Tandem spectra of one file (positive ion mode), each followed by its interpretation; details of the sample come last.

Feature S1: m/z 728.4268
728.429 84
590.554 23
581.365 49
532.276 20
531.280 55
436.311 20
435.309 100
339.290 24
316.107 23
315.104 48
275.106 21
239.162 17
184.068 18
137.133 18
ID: Fragments with one fitting formula: 137.133 C10H17+. It comes off at 7.9 min.

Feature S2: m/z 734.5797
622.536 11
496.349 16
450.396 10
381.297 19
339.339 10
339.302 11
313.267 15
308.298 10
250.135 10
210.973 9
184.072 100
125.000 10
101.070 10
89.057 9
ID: Fragments with one fitting formula: 101.070 C4H9N2O+. It comes off at 9.2 min.

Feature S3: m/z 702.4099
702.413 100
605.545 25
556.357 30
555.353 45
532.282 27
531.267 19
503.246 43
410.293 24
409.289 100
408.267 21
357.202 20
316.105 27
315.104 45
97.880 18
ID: [M+Na]+ of C34H62O13; a weak lead is CCCCCCCCCC(CC(=O)O)OC(=O)CC(CCCCCCC)OC1OC(C)C(O)C(O)C1OC1OC(C)C(O)C(O)C1O or something close to it. Likely class: Fatty Acyls. What was isolated is the M+1 isotope of that ion. It comes off at 7.5 min.

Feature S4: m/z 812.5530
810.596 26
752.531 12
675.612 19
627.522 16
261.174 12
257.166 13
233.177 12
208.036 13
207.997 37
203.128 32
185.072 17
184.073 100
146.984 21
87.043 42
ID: Neutral losses: C2H4O2 to 752.531. Fragments with one fitting formula: 87.043 C4H7O2+. It comes off at 10.6 min.

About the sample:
Study organism: Homo sapiens
Mass spectrometer: maXis
Preparation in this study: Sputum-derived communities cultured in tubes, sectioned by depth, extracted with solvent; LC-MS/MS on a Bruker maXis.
Sample: material: sputum culture section; treatment: untreated
Project: 3D WinCF Tubes
